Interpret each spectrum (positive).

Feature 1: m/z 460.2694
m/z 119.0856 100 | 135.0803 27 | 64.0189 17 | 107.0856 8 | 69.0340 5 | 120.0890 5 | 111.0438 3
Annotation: Fragments with one fitting formula: 135.0803 C9H11O+, 119.0856 C9H11+, 107.0856 C8H11+. No confident formula. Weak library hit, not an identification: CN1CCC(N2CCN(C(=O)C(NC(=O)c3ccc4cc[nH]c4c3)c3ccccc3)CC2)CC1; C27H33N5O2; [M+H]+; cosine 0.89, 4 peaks. RT = 4.9 min

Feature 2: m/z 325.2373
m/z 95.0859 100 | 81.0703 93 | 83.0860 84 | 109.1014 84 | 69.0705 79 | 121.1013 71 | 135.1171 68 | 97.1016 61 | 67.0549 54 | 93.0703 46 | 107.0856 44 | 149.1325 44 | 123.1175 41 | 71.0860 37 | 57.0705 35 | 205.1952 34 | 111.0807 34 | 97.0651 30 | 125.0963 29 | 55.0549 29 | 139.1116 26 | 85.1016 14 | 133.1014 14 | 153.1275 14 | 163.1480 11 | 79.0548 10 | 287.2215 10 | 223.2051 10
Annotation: Fragments with one fitting formula: 163.1480 C12H19+, 153.1275 C10H17O+, 149.1325 C11H17+, 139.1116 C9H15O+, 135.1171 C10H15+, 133.1014 C10H13+, 125.0963 C8H13O+, 123.1175 C9H15+, 121.1013 C9H13+, 111.0807 C7H11O+, 109.1014 C8H13+, 107.0856 C8H11+, 97.1016 C7H13+, 97.0651 C6H9O+, 95.0859 C7H11+, 93.0703 C7H9+, 85.1016 C6H13+, 83.0860 C6H11+, 81.0703 C6H9+, 79.0548 C6H7+, 71.0860 C5H11+. No confident formula. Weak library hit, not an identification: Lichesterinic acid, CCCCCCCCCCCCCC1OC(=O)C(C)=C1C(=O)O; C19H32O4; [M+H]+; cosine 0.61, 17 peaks. RT = 4.9 min

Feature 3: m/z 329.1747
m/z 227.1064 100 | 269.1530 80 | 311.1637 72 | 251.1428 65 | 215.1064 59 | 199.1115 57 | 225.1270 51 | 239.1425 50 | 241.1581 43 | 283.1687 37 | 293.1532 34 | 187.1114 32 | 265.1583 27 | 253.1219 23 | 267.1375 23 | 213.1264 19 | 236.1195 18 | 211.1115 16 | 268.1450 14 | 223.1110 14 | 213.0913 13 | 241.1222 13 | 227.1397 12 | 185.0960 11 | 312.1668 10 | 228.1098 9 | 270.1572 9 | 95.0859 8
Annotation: Fragments with one fitting formula: 95.0859 C7H11+. No confident formula. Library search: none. RT = 4.9 min

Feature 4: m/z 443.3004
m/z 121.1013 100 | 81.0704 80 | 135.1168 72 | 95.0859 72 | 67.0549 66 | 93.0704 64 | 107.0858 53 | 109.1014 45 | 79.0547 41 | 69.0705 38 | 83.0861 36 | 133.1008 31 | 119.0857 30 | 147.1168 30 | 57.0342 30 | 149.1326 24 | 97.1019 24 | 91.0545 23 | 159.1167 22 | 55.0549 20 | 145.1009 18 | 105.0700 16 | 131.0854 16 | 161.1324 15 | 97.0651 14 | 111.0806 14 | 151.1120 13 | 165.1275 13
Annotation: Fragments with one fitting formula: 165.1275 C11H17O+, 161.1324 C12H17+, 151.1120 C10H15O+, 149.1326 C11H17+, 147.1168 C11H15+, 135.1168 C10H15+, 131.0854 C10H11+, 121.1013 C9H13+, 119.0857 C9H11+, 111.0806 C7H11O+, 109.1014 C8H13+, 107.0858 C8H11+, 105.0700 C8H9+, 97.0651 C6H9O+, 95.0859 C7H11+, 93.0704 C7H9+, 91.0545 C7H7+, 83.0861 C6H11+, 81.0704 C6H9+, 79.0547 C6H7+. No confident formula. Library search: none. RT = 4.9 min

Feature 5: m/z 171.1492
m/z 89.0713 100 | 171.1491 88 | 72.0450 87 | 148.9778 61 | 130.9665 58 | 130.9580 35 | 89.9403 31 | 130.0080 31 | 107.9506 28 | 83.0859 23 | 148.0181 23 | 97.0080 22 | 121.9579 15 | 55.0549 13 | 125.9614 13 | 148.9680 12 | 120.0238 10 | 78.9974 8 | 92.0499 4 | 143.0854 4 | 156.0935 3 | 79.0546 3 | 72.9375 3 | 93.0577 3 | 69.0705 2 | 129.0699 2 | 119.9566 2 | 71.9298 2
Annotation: Fragments with one fitting formula: 89.0713 C3H9N2O+, 83.0859 C6H11+, 72.0450 C3H6NO+. No confident formula. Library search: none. RT = 5.0 min

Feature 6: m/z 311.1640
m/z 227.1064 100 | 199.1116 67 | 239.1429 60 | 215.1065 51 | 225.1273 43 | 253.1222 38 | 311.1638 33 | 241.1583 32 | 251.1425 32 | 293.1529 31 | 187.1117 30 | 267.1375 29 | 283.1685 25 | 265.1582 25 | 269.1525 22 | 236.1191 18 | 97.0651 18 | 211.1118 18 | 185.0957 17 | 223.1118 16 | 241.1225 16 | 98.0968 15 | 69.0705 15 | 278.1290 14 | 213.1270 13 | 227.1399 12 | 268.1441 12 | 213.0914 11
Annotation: Fragments with one fitting formula: 98.0968 C6H12N+, 97.0651 C6H9O+, 69.0705 C5H9+. No confident formula. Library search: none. RT = 5.0 min

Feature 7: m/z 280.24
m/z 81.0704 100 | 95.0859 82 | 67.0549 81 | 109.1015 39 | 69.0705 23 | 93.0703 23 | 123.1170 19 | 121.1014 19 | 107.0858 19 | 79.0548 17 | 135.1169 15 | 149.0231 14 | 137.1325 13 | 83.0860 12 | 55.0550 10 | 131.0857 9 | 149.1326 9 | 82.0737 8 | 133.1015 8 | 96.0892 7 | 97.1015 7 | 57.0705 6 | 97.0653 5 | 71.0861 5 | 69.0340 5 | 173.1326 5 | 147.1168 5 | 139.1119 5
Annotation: Fragments with one fitting formula: 149.1326 C11H17+, 147.1168 C11H15+, 137.1325 C10H17+, 135.1169 C10H15+, 133.1015 C10H13+, 123.1170 C9H15+, 121.1014 C9H13+, 109.1015 C8H13+, 107.0858 C8H11+, 97.1015 C7H13+, 97.0653 C6H9O+, 95.0859 C7H11+, 93.0703 C7H9+, 83.0860 C6H11+, 81.0704 C6H9+, 79.0548 C6H7+, 71.0861 C5H11+, 69.0340 C4H5O+. No confident formula. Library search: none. RT = 5.0 min

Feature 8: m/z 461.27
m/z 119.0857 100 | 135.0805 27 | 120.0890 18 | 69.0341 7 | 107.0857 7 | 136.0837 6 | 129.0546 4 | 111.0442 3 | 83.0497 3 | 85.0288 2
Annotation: Fragments with one fitting formula: 135.0805 C9H11O+, 119.0857 C9H11+, 107.0857 C8H11+, 69.0341 C4H5O+. No confident formula. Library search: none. RT = 4.8 min

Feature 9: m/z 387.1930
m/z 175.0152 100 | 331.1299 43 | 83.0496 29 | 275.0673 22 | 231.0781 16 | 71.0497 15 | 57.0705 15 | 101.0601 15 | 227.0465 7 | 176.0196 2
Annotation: Fragments with one fitting formula: 101.0601 C5H9O2+, 83.0496 C5H7O+, 71.0497 C4H7O+. No confident formula. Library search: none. RT = 4.8 min

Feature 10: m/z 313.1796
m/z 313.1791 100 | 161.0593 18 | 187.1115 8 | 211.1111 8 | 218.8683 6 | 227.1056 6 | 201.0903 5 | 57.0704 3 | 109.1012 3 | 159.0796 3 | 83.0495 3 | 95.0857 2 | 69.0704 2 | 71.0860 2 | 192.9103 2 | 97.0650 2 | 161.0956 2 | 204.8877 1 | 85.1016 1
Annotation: Fragments with one fitting formula: 109.1012 C8H13+, 97.0650 C6H9O+, 95.0857 C7H11+, 85.1016 C6H13+, 83.0495 C5H7O+, 71.0860 C5H11+, 69.0704 C5H9+, 57.0704 C4H9+. No confident formula. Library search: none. RT = 4.9 min

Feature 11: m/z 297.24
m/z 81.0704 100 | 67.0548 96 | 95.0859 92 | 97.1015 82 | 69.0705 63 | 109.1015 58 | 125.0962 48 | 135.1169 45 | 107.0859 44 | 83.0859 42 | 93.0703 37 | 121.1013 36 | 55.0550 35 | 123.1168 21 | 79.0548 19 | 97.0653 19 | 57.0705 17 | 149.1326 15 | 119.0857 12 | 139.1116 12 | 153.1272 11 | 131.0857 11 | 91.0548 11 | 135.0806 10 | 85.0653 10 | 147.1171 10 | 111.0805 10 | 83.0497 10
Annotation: Fragments with one fitting formula: 97.1015 C7H13+, 97.0653 C6H9O+, 95.0859 C7H11+, 93.0703 C7H9+, 91.0548 C7H7+, 85.0653 C5H9O+, 83.0859 C6H11+, 83.0497 C5H7O+, 81.0704 C6H9+, 79.0548 C6H7+, 69.0705 C5H9+, 67.0548 C5H7+. No confident formula. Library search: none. RT = 5.0 min

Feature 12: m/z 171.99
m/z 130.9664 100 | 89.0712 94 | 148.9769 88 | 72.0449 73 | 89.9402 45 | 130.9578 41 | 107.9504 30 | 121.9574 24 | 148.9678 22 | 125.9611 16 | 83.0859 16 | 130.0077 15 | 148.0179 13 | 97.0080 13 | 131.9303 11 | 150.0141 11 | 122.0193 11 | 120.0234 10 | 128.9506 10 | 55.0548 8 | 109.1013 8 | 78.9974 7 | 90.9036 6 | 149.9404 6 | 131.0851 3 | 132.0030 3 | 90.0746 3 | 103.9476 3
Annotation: Reads as inorganic or metal-containing ion. Estimated probability 0.80. RT = 4.9 min

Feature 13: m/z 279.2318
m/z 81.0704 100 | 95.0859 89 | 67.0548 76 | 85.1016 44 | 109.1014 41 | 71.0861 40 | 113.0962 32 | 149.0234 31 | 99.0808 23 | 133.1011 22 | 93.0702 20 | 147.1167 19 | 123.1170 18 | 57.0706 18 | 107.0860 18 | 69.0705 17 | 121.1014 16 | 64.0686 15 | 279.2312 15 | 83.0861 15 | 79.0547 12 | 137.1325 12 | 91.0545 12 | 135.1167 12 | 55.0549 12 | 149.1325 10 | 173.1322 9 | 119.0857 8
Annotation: Fragments with one fitting formula: 149.1325 C11H17+, 147.1167 C11H15+, 137.1325 C10H17+, 135.1167 C10H15+, 133.1011 C10H13+, 123.1170 C9H15+, 121.1014 C9H13+, 119.0857 C9H11+, 113.0962 C7H13O+, 109.1014 C8H13+, 107.0860 C8H11+, 99.0808 C6H11O+, 95.0859 C7H11+, 93.0702 C7H9+, 91.0545 C7H7+, 85.1016 C6H13+, 83.0861 C6H11+, 81.0704 C6H9+, 79.0547 C6H7+, 71.0861 C5H11+. No confident formula. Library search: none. RT = 4.9 min

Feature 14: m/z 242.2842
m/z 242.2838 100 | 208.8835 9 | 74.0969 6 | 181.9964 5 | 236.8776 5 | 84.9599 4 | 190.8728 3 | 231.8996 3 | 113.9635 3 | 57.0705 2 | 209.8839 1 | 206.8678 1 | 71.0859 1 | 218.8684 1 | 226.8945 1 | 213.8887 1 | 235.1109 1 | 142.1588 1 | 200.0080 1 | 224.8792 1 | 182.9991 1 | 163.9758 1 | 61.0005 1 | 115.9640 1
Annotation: Fragments with one fitting formula: 74.0969 C4H12N+, 71.0859 C5H11+. No confident formula. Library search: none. RT = 4.8 min

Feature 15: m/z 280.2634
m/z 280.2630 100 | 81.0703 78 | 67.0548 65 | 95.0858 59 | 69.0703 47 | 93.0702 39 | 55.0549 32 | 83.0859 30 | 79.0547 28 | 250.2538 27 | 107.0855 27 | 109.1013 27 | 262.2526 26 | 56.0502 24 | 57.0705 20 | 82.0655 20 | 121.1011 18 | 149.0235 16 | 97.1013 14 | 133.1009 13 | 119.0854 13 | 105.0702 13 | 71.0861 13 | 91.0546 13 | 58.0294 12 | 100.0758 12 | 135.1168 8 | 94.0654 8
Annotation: Fragments with one fitting formula: 135.1168 C10H15+, 121.1011 C9H13+, 109.1013 C8H13+, 107.0855 C8H11+, 100.0758 C5H10NO+, 97.1013 C7H13+, 95.0858 C7H11+, 94.0654 C6H8N+, 93.0702 C7H9+, 83.0859 C6H11+, 82.0655 C5H8N+, 81.0703 C6H9+, 79.0547 C6H7+, 71.0861 C5H11+, 69.0703 C5H9+, 67.0548 C5H7+. No confident formula. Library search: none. RT = 4.9 min

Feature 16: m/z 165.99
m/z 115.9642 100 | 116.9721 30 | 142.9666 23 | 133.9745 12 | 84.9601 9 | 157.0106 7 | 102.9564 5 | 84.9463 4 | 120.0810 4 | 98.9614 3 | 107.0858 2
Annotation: Reads as inorganic or metal-containing ion. Estimated probability 0.80. RT = 4.8 min

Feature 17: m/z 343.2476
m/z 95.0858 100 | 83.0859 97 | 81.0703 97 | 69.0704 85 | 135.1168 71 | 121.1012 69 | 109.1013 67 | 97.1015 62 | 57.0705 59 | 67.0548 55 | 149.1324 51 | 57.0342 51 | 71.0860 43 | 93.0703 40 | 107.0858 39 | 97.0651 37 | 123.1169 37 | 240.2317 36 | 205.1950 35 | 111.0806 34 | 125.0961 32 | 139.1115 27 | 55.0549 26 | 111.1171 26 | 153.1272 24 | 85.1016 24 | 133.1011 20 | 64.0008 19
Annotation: Fragments with one fitting formula: 149.1324 C11H17+, 139.1115 C9H15O+, 135.1168 C10H15+, 133.1011 C10H13+, 125.0961 C8H13O+, 123.1169 C9H15+, 121.1012 C9H13+, 111.1171 C8H15+, 111.0806 C7H11O+, 109.1013 C8H13+, 107.0858 C8H11+, 97.1015 C7H13+, 97.0651 C6H9O+, 95.0858 C7H11+, 93.0703 C7H9+, 85.1016 C6H13+, 83.0859 C6H11+, 81.0703 C6H9+, 71.0860 C5H11+, 69.0704 C5H9+, 67.0548 C5H7+. No confident formula. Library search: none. RT = 4.8 min

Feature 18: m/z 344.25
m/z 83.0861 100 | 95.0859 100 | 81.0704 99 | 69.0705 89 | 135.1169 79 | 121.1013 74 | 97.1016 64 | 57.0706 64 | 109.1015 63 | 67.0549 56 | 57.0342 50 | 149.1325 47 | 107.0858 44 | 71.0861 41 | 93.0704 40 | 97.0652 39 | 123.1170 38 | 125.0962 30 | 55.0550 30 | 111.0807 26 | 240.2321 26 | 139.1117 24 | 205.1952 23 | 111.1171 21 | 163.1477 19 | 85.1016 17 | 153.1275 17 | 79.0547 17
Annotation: Tentative composition C19H35O5+. What was isolated is the M+1 isotope of that ion. Estimated probability 0.57. RT = 4.9 min

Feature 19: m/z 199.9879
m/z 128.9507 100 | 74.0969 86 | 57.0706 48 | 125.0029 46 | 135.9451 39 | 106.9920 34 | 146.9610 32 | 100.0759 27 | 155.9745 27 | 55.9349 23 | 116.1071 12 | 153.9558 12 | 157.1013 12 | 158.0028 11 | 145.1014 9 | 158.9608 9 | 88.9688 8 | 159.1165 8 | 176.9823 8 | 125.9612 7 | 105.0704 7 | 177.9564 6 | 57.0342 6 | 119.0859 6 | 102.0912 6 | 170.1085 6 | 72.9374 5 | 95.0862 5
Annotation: Probably not a sample metabolite as such: iron adduct ion, FeC5H8N2O3+. Estimated probability 0.96. RT = 4.9 min

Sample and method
Species: Euphorbiaceae
Instrument: Q-Exactive Plus
Preparation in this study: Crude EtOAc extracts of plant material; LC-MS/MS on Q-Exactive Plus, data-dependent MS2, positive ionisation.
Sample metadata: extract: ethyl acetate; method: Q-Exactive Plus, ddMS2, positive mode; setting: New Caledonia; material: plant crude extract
Title: New Caledonian Euphorbiaceae part2
